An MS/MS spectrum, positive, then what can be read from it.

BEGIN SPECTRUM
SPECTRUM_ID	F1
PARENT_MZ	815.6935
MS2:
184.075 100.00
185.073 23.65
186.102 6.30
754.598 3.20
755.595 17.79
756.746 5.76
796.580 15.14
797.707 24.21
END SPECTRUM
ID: Tentative composition C47H94N2O6P+. What was isolated is the M+2 isotope of that ion. RT 1399 s.

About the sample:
Species: Homo sapiens
Acquired on: LTQ Orbitrap Velos
Study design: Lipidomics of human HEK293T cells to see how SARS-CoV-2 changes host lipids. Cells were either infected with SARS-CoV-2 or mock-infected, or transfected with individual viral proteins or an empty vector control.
This injection: treatment: viral protein NSP10 plasmid; material: cells; time: 48 h; strain: HEK293T
Data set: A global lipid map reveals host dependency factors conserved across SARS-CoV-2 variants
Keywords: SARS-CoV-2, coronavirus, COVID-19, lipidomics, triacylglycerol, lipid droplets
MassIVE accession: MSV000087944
